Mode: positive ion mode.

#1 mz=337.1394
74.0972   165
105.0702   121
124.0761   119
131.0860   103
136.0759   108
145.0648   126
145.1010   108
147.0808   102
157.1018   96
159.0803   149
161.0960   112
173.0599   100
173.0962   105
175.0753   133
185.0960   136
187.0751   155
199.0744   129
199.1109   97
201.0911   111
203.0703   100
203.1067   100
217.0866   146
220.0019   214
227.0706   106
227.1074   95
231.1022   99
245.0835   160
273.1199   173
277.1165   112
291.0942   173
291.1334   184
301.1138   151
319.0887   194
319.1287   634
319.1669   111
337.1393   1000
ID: Best ion formula, uncertain: C16H21N2O6+. Confidence 0.54. RT = 2.0 min.
Fragment ions: m/z 337.1393 C16H21N2O6+ precursor; m/z 231.1022 C14H15O3+; m/z 227.1074 C15H15O2+; m/z 227.0706 C14H11O3+; m/z 217.0866 C13H13O3+; m/z 203.1067 C13H15O2+; m/z 203.0703 C12H11O3+; m/z 201.0911 C13H13O2+; m/z 187.0751 C12H11O2+; m/z 185.0960 C13H13O+; m/z 175.0753 C11H11O2+; m/z 173.0962 C12H13O+; m/z 173.0599 C11H9O2+; m/z 161.0960 C11H13O+; m/z 159.0803 C11H11O+; m/z 157.1018 C12H13+; m/z 147.0808 C10H11O+; m/z 145.1010 C11H13+; m/z 145.0648 C10H9O+; m/z 136.0759 C8H10NO+; m/z 131.0860 C10H11+; m/z 124.0761 C7H10NO+; m/z 105.0702 C8H9+; m/z 74.0972 C4H12N+

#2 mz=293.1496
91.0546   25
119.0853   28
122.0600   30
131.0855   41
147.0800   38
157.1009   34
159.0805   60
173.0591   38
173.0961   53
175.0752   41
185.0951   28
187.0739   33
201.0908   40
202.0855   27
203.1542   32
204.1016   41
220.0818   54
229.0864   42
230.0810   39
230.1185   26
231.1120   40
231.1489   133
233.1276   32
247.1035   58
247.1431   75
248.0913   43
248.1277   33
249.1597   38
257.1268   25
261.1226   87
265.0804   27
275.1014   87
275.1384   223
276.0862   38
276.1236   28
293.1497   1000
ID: Ion C15H21N2O4+, likely [M+H]+ of C15H20N2O4; structure open. This scan alone may not settle the call. Confidence 0.75. RT = 2.0 min.
Fragment ions: m/z 293.1497 C15H21N2O4+ precursor; m/z 276.1236 C15H18NO4+ loss of NH3; m/z 249.1597 C14H21N2O2+ loss of CO2; m/z 231.1489 C14H19N2O+ loss of CH2O3; m/z 230.1185 C14H16NO2+ loss of CH5NO2; m/z 230.0810 C13H12NO3+ loss of C2H9NO; m/z 229.0864 C14H13O3+ loss of CH8N2O; m/z 204.1016 C12H14NO2+ loss of C3H7NO2; m/z 203.1542 C13H19N2+ loss of C2H2O4; m/z 201.0908 C13H13O2+ loss of C2H8N2O2; m/z 175.0752 C11H11O2+; m/z 173.0961 C12H13O+; m/z 159.0805 C11H11O+; m/z 157.1009 C12H13+; m/z 147.0800 C10H11O+; m/z 131.0855 C10H11+; m/z 122.0600 C7H8NO+; m/z 119.0853 C9H11+; m/z 91.0546 C7H7+

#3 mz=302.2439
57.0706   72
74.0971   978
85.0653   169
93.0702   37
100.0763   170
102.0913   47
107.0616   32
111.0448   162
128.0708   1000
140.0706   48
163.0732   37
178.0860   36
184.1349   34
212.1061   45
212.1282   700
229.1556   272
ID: Tentative formulas, best first: C15H32N3O3+ 0.64. The first would be C15H31N3O3 as [M+H]+. Assuming C15H32N3O3+: fragments: 229.1556 C11H21N2O3+, 140.0706 C7H10NO2+, 128.0708 C6H10NO2+, 111.0448 C6H7O2+, 102.0913 C5H12NO+, 100.0763 C5H10NO+, 85.0653 C5H9O+, 74.0971 C4H12N+, 57.0706 C4H9+. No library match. RT = 2.0 min

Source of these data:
Source given for the study: environmental samples
Acquired on: Q Exactive
Preparation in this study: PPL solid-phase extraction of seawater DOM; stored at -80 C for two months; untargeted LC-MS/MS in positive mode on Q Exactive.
Setting: shipboard incubation experiment
Method: LC-MS/MS positive mode, Q Exactive
Material: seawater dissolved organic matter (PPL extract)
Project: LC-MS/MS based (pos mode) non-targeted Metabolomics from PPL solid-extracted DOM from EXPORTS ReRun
